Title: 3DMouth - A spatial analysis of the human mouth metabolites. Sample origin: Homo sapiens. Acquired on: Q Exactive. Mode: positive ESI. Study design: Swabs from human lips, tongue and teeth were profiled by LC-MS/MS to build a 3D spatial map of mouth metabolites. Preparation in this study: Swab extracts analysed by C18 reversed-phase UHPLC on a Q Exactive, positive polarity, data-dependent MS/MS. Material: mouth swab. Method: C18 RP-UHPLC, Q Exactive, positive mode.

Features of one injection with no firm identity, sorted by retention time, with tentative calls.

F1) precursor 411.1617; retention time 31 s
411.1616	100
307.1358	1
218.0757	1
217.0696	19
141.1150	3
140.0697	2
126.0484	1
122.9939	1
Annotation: [M+Na]+ of C18H28O9; best candidate, uncertain: 1,4,7,14,17-pentaoxacyclotricosane-8,13,18,23-tetrone, O=C1CCCCC(=O)OCCOC(=O)CCCCC(=O)OCCOCCO1. Class: Carboxylic acids and derivatives. This ion alone may not settle the call.
Assigned peaks: 411.1616 C18H28NaO9+ (precursor); 307.1358 C11H24NaO8+; 122.9939 C2H3O6+

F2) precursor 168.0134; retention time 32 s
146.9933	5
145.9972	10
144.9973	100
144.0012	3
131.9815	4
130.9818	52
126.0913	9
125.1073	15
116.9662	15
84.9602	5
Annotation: Likely inorganic or metal-containing ion. This scan alone may not settle the call.

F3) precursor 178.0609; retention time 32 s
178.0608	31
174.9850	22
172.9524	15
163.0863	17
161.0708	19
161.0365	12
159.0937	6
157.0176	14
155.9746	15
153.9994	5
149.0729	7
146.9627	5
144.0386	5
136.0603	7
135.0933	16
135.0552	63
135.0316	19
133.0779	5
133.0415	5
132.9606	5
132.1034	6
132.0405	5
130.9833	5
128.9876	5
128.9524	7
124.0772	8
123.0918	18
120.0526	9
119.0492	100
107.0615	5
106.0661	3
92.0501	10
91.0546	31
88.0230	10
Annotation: The ion is C8H8N3O2+.

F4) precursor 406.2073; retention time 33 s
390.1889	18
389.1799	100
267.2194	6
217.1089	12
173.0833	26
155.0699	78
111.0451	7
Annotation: Tentatively 1,4,7,14,17-pentaoxacyclotricosane-8,13,18,23-tetrone, O=C1CCCCC(=O)OCCOC(=O)CCCCC(=O)OCCOCCO1 or a related isomer (C18H28O9, [M+NH4]+). Class: Carboxylic acids and derivatives.
Chance of each structure for C18H28O9 [M+NH4]+: 1,4,7,14,17-pentaoxacyclotricosane-8,13,18,23-tetrone, O=C1CCCCC(=O)OCCOC(=O)CCCCC(=O)OCCOCCO1 (38%); not listed (62%)
Assigned peaks: 389.1799 C18H29O9+ (NH3 lost); 217.1089 C10H17O5+; 173.0833 C8H13O4+; 111.0451 C6H7O2+

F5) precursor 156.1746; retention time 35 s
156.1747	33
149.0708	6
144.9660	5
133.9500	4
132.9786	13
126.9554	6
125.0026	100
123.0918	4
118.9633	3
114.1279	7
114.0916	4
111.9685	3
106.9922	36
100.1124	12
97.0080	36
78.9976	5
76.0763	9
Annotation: The ion is C10H22N+. Much of the strong signal is not assigned to this ion.

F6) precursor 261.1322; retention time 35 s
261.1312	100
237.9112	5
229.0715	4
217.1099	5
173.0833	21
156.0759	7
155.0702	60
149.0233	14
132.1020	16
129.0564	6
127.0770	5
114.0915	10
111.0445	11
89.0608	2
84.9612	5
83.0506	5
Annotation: Likely magnesium adduct ion: MgC12H19N3O2+.

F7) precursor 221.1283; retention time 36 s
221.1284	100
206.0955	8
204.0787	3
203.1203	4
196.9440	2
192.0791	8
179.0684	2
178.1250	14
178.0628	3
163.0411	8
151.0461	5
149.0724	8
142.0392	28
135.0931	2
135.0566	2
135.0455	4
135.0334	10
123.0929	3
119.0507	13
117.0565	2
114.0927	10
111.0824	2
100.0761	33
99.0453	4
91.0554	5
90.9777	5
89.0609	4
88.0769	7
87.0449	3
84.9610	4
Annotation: Tentative composition C12H17N2O2+.
Assigned peaks: 221.1284 C12H17N2O2+ (precursor); 203.1203 C12H15N2O+ (H2O lost); 178.1250 C11H16NO+ (HNCO lost); 149.0724 C8H9N2O+ (C4H8O lost); 135.0931 C8H11N2+ (C4H6O2 lost); 135.0566 C7H7N2O+ (C5H10O lost); 135.0455 C8H7O2+ (C4H10N2 lost); 123.0929 C7H11N2+ (C5H6O2 lost); 119.0507 C8H7O+; 114.0927 C6H12NO+; 111.0824 C7H11O+; 100.0761 C5H10NO+; 99.0453 C5H7O2+; 91.0554 C7H7+; 88.0769 C4H10NO+; 87.0449 C4H7O2+

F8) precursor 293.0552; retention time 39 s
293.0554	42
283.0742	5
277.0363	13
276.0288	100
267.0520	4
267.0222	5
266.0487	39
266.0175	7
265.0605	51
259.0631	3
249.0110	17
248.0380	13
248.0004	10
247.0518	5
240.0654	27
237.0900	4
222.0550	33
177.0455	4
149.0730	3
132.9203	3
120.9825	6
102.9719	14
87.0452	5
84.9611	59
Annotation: Likely iron adduct ion: FeC10H18N2O3Na+.

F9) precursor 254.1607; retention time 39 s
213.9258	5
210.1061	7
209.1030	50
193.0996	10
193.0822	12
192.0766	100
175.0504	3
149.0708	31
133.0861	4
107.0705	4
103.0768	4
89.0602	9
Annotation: Losses from the precursor: C2H7N to 209.1030. Small ions: 89.0602 C4H9O2+. No confident formula. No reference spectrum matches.

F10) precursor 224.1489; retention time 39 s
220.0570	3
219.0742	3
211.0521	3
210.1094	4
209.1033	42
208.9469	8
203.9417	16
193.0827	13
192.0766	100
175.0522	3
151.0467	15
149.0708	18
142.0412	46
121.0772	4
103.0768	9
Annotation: Tentative composition C9H22NO5+. This ion alone may not settle the call. Much of the strong signal is not assigned to this ion.

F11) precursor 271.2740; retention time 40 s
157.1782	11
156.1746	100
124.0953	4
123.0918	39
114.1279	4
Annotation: Likely formula C16H34N2O ([M+H]+, ion C16H35N2O+). Class: Carboxylic acids and derivatives.
Assigned peaks: 156.1746 C10H22N+; 114.1279 C7H16N+

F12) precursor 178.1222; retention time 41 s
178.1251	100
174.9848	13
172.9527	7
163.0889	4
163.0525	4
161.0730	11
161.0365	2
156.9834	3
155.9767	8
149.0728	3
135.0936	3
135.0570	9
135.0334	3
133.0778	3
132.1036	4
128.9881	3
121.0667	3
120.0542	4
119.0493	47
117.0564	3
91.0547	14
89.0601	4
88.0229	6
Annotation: The ion is C11H16NO+. This scan alone may not settle the call.
Assigned peaks: 178.1251 C11H16NO+ (precursor); 121.0667 C8H9O+ (C3H7N lost); 119.0493 C8H7O+ (C3H9N lost); 91.0547 C7H7+ (C4H9NO lost)

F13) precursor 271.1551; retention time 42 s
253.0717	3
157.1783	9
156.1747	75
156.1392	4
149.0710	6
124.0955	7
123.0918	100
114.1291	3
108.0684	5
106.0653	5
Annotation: Tentative composition C15H19N4O+.
Chance of each structure for C15H18N4O [M+H]+: 1,3-bis(5-amino-2-methylphenyl)urea, Cc1ccc(N)cc1NC(=O)Nc1cc(N)ccc1C (45%); 1,3-bis(3-amino-4-methylphenyl)urea, Cc1ccc(NC(=O)Nc2ccc(C)c(N)c2)cc1N (5%); 1,3-bis(3-amino-2-methylphenyl)urea, Cc1c(N)cccc1NC(=O)Nc1cccc(N)c1C (3%); not listed (47%)
Assigned peaks: 149.0710 C8H9N2O+; 123.0918 C7H11N2+; 106.0653 C7H8N+

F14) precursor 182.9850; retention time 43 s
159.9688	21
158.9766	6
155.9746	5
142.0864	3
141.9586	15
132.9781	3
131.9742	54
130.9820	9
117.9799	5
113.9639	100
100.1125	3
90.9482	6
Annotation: Likely inorganic or metal-containing ion.

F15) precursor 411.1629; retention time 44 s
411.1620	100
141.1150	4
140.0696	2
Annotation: The ion is C18H28NaO9+. This ion alone may not settle the call.
